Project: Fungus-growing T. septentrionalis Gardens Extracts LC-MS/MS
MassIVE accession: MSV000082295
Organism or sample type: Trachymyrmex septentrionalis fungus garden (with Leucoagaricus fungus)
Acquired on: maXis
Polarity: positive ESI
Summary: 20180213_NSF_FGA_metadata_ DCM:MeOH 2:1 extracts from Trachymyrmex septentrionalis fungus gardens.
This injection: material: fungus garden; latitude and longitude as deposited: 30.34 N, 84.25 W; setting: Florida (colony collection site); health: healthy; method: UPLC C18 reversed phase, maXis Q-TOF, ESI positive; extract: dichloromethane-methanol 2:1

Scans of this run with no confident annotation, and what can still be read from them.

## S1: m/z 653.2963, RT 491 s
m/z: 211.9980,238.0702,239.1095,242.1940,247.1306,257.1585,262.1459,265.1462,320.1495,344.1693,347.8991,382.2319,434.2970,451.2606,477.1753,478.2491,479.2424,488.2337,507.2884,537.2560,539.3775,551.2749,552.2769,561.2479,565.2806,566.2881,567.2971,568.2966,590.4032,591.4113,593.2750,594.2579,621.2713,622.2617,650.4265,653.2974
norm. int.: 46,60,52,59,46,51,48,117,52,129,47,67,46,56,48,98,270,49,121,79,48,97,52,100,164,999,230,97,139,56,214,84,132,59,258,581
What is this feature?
Composition C37H41N4O7+; not identified further. A better scan would help confirm this.

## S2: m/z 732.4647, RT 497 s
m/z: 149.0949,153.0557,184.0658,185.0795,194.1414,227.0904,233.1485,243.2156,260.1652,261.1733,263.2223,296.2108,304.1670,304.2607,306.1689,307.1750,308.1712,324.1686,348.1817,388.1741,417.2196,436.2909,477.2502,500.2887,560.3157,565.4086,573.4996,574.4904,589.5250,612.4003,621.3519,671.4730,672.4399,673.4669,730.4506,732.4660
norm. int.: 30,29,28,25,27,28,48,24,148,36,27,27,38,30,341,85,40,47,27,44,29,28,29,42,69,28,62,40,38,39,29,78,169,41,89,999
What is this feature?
Tentative formulas, best first: C39H67NNaO10+ 0.10. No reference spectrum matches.

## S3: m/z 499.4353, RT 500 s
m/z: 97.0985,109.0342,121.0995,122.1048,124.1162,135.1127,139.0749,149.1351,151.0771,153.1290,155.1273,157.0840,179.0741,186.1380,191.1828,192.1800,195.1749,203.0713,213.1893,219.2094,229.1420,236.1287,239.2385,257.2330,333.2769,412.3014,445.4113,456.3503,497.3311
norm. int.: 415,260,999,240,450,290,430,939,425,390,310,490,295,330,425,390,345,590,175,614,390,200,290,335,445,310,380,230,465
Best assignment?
Ion formula probably C30H59O5+.

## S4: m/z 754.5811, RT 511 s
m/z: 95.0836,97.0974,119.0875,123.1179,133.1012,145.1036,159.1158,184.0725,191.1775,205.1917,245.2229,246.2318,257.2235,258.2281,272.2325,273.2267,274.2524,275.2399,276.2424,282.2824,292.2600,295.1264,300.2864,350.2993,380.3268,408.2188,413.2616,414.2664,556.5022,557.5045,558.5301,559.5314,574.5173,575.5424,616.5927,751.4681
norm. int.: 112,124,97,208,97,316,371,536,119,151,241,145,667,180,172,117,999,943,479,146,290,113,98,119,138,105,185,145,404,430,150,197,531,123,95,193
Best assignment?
Losses from the precursor: C6H12O6 to 574.5173. Low-mass fragments fit 133.1012 C10H13+, 123.1179 C9H15+. No confident formula. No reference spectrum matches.

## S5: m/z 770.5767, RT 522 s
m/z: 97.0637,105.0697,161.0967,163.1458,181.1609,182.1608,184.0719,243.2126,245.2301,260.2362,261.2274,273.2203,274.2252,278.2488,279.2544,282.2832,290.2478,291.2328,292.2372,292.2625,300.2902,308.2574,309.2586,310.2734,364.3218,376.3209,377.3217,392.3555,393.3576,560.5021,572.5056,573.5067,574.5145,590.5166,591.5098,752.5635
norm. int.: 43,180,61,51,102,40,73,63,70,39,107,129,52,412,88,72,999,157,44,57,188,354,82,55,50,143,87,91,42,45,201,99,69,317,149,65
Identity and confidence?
Probably HexCer 37:3;O4, C43H79NO10, as [M+H]+. (p = 0.85).
Annotated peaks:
97.0637 C6H9O+
105.0697 C8H9+
161.0967 C11H13O+
243.2126 C18H27+
273.2203 C19H29O+
278.2488 C18H32NO+
290.2478 C19H32NO+
291.2328 C19H31O2+
292.2625 C19H34NO+
300.2902 C18H38NO2+
308.2574 C19H34NO2+
310.2734 C19H36NO2+
364.3218 C23H42NO2+
376.3209 C24H42NO2+
377.3217 C28H41+
392.3555 C25H46NO2+
560.5021 C36H66NO3+
572.5056 C37H66NO3+
590.5166 C37H68NO4+
591.5098 C41H67O2+
752.5635 C43H78NO9+

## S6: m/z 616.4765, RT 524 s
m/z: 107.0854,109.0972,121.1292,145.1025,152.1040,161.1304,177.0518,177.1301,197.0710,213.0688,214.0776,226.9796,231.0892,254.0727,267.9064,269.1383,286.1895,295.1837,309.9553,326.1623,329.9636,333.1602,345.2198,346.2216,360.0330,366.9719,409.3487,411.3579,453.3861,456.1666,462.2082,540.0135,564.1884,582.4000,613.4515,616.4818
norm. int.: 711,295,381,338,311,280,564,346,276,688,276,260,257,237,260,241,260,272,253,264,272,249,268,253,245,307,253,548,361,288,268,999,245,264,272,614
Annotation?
Low-mass fragments fit 145.1025 C11H13+, 107.0854 C8H11+. No confident formula. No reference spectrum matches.

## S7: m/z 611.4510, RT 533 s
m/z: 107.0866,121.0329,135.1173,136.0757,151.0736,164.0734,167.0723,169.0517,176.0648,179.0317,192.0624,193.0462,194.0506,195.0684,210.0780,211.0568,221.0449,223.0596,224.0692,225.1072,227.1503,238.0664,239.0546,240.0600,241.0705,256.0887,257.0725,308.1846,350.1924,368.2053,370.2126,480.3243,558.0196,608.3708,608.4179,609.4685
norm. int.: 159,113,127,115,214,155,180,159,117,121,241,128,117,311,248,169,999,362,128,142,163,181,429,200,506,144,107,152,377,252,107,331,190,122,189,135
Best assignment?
Low-mass fragments fit 135.1173 C10H15+, 107.0866 C8H11+. No confident formula. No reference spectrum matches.

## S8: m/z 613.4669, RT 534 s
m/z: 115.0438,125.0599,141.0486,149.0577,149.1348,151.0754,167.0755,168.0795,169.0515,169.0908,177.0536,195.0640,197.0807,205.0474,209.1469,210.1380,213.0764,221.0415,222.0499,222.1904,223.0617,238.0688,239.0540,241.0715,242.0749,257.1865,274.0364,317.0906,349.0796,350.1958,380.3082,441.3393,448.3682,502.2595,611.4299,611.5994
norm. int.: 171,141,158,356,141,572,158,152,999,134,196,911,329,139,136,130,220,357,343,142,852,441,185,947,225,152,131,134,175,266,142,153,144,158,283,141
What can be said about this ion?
Ion formula probably C35H65O8+.

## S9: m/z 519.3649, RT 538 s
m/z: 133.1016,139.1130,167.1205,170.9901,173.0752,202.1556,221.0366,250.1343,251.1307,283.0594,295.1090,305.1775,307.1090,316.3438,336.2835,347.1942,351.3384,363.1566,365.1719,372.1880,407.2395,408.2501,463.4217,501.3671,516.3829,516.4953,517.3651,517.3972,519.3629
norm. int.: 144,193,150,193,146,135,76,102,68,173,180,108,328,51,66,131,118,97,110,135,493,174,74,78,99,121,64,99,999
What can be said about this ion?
Low-mass fragments fit 139.1130 C9H15O+, 133.1016 C10H13+. No confident formula. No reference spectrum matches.

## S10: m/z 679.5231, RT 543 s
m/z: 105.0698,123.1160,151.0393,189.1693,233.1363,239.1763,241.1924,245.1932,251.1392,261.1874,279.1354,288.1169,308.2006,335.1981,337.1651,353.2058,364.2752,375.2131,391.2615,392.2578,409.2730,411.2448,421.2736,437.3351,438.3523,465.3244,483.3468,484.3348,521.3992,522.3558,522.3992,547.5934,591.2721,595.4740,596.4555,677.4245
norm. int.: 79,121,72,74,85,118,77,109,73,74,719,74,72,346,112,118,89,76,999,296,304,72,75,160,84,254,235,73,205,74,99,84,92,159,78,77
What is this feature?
Low-mass fragments fit 105.0698 C8H9+. No confident formula. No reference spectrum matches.

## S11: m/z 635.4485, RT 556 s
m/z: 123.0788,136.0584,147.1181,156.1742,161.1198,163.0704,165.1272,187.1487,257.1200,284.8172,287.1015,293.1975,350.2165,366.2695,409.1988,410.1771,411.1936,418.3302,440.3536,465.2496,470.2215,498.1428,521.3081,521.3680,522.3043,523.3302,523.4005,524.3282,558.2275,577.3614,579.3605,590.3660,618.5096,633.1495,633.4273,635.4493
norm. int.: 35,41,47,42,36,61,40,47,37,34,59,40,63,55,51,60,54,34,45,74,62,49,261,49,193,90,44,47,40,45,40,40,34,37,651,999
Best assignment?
Low-mass fragments fit 156.1742 C10H22N+, 147.1181 C11H15+. No confident formula. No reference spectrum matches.

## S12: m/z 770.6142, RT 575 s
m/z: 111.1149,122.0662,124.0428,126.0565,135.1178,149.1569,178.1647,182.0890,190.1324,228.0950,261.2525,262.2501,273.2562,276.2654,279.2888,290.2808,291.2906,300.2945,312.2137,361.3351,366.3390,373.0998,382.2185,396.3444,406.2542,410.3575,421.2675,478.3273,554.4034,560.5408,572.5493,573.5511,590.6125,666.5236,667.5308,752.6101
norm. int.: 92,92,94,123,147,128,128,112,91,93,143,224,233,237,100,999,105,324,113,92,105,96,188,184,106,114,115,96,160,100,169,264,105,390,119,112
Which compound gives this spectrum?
Ion formula probably C44H84NO9+.

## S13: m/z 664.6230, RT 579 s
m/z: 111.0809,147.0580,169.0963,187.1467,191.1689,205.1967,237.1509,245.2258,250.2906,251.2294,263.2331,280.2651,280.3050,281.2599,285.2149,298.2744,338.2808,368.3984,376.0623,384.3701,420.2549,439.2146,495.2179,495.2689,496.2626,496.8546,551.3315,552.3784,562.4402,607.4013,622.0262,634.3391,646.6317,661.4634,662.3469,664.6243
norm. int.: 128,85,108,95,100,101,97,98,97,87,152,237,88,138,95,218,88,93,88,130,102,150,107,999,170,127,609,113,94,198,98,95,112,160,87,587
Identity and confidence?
Ion formula probably C42H82NO4+. Much of the strong signal is not assigned to this ion.

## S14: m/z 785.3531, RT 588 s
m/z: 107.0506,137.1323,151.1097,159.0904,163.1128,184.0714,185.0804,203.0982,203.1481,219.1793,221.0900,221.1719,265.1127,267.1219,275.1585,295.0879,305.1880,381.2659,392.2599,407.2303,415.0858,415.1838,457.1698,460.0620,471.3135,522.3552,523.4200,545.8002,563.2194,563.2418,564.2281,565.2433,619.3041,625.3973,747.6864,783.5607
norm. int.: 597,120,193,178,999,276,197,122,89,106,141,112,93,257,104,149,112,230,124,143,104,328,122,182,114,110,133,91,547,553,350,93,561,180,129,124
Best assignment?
Low-mass fragments fit 163.1128 C11H15O+, 137.1323 C10H17+. No confident formula. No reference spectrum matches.

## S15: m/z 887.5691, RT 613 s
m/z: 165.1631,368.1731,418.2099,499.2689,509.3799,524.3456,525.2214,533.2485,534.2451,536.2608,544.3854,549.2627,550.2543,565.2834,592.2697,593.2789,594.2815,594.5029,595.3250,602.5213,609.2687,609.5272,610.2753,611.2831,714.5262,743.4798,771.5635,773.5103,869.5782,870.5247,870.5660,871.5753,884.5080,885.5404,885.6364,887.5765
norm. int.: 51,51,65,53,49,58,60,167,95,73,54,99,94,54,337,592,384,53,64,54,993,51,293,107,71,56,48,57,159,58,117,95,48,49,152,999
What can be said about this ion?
Ion formula probably C55H75N4O6+. Class: Tetrapyrroles and derivatives. (p = 0.57).
Annotated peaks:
165.1631 C12H21+
499.2689 C30H35N4O3+
509.3799 C37H49O+
524.3456 C31H46N3O4+
533.2485 C30H35N3O6+•
549.2627 C36H37O5+
565.2834 C34H37N4O4+
592.2697 C37H38NO6+
593.2789 C35H37N4O5+
594.2815 C37H40NO6+
609.2687 C35H37N4O6+
610.2753 C35H38N4O6+•
611.2831 C35H39N4O6+
870.5660 C55H74N4O5+•
887.5765 C55H75N4O6+ precursor
Candidates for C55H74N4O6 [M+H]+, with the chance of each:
Bacteriochlorophyll B, CC=C1c2cc3[nH]c4c(c3C)C(=O)C(C(=O)OC)c4c3nc(cc4[nH]c(cc(n2)C1C)c(C(C)=O)c4C)C(C)C3CCC(=O)OCC=C(C)CCCC(C)CCCC(C)CCCC(C)C: 17%
C=Cc1c(=CO)c2cc3nc(c4c5nc(cc6[nH]c(cc1[nH]2)c(C)c6CC)=C(C)C5=C(O)C4C(=O)OC)C(CCC(=O)OCC=C(C)CCCC(C)CCCC(C)CCCC(C)C)C3C: 3%
C=Cc1c(C)c2cc3nc(c4c5[nH]c(cc6nc(cc1[nH]2)C(CO)=C6CC)c(C)c5C(O)=C4C(=O)OC)C(CCC(=O)OCC=C(C)CCCC(C)CCCC(C)CCCC(C)C)C3C: 3%
CCC1=C(C)c2cc3[nH]c(cc4nc(c5c6[nH]c(cc1n2)c(C)c6C(=O)C5C(=O)OC)C(CCC(=O)OCC=C(C)CCCC(C)CCCC(C)CCCC(C)C)C4C)c(C)c3C(C)=O: 3%
not listed: 74%

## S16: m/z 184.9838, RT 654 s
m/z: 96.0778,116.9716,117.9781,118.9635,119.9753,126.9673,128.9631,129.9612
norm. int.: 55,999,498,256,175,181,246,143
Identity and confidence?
Reads as inorganic or metal-containing ion. (p = 0.80)
